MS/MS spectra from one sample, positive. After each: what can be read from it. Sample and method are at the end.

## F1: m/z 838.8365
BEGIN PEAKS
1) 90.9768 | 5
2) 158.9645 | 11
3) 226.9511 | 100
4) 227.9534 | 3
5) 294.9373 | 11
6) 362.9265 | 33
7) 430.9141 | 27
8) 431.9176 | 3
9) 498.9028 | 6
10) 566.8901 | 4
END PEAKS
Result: Probably not a sample metabolite as such: salt cluster ion, C9H8O17F12P2Na7+. Confidence 0.76. Eluted at 728 s.

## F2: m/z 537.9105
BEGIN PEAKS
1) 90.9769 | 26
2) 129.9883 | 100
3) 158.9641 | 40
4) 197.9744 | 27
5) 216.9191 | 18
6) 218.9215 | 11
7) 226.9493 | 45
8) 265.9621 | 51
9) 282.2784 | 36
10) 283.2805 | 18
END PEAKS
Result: Likely inorganic or metal-containing ion. Confidence 0.80. Eluted at 717 s.

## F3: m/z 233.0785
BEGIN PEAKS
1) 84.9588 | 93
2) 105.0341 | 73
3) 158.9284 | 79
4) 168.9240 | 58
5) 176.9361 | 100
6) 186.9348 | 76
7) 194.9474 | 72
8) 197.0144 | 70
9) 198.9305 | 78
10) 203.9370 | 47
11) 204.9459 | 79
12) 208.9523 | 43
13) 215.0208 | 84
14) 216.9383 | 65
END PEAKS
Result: Likely inorganic or metal-containing ion. This scan alone may not settle the call. Confidence 0.78. Eluted at 750 s.

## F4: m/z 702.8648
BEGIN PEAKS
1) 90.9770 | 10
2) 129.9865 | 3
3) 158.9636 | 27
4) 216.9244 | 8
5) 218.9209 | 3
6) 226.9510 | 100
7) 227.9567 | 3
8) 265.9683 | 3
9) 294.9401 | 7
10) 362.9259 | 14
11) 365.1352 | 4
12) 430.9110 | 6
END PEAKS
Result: Probably not a sample metabolite as such: salt cluster ion, C7H14O21P2Na9+. This scan alone may not settle the call. Confidence 0.79. Eluted at 713 s.

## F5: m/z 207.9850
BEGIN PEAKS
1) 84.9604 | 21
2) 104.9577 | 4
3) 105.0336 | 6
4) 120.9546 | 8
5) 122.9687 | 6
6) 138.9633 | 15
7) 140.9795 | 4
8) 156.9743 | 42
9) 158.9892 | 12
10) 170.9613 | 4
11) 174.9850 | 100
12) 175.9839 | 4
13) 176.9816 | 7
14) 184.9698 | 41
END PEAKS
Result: Likely inorganic or metal-containing ion. Confidence 0.80. Eluted at 751 s.

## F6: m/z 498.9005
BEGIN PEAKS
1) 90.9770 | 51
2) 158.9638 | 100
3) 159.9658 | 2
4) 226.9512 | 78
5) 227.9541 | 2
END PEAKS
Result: Probably not a sample metabolite as such: salt cluster ion, C7H3O10F6Na6+. Confidence 0.96. Eluted at 731 s.

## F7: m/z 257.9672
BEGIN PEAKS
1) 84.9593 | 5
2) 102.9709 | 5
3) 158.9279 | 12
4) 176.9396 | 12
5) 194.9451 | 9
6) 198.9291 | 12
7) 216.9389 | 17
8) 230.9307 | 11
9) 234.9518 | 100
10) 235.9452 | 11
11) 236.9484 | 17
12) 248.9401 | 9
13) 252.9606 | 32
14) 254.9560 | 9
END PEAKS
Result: Likely inorganic or metal-containing ion. Confidence 0.80. Eluted at 747 s.

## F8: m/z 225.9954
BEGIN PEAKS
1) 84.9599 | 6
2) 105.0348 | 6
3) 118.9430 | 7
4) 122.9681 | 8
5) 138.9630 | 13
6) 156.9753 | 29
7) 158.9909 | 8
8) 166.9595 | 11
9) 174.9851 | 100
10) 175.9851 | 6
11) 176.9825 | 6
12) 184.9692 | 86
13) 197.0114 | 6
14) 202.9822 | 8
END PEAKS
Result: Likely inorganic or metal-containing ion. Confidence 0.80. Eluted at 751 s.

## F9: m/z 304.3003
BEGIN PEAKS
1) 80.0500 | 23 C5H6N+
2) 302.2841 | 6
3) 304.2994 | 100 C21H38N+ precursor
END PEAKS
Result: Tentative composition C21H38N+. This scan alone may not settle the call. Confidence 0.78. Eluted at 708 s.

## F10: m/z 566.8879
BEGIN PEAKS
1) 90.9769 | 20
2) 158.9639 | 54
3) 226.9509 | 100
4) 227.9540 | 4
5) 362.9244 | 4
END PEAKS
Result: Likely inorganic or metal-containing ion. Confidence 0.80. Eluted at 731 s.

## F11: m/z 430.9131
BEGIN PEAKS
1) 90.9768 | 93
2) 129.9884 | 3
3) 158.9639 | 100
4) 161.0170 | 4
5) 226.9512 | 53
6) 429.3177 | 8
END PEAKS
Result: Likely inorganic or metal-containing ion. Confidence 0.80. Eluted at 715 s.

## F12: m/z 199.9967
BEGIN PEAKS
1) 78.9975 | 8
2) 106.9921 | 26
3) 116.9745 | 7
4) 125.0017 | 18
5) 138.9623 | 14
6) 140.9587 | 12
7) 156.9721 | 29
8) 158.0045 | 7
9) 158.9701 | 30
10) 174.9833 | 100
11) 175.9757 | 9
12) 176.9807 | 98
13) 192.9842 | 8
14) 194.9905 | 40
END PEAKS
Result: Likely inorganic or metal-containing ion. Confidence 0.80. Eluted at 751 s.

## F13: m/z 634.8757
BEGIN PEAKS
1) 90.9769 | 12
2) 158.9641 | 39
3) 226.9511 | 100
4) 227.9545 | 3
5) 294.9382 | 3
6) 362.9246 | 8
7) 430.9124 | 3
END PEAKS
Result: Likely inorganic or metal-containing ion. Confidence 0.80. Eluted at 731 s.

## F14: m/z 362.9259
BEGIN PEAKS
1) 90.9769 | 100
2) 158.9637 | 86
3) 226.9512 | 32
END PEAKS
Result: Likely inorganic or metal-containing ion. Confidence 0.80. Eluted at 730 s.

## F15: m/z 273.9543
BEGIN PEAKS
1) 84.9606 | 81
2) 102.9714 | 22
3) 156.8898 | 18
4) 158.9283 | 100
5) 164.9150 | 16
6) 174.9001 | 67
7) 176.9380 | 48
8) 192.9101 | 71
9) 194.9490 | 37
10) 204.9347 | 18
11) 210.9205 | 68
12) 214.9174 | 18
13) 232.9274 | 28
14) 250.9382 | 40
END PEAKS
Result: Likely inorganic or metal-containing ion. Confidence 0.80. Eluted at 738 s.

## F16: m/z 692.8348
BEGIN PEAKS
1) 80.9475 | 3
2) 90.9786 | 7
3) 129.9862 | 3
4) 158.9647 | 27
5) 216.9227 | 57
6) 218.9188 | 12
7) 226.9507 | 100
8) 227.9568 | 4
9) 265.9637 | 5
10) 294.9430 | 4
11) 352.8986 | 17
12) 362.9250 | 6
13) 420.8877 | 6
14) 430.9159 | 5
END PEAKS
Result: Likely inorganic or metal-containing ion. Confidence 0.80. Eluted at 721 s.

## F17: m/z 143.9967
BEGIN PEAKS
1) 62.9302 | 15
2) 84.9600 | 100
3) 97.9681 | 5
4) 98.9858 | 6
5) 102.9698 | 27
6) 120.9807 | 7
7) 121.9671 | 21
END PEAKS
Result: Likely inorganic or metal-containing ion. Confidence 0.80. Eluted at 737 s.

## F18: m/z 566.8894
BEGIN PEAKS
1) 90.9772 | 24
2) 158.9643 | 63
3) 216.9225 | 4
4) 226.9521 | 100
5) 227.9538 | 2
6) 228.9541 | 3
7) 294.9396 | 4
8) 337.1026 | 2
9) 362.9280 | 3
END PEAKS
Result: Likely inorganic or metal-containing ion. Confidence 0.80. Eluted at 707 s.

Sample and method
Mass spectrometer: impact
Sample metadata: method: C18 reverse phase, positive ESI, Bruker Maxis Impact; run type: blank
Study: SEED Grants - - Fecal
Keywords: GNPS, SEED Grants, Metabolomics, Fecal
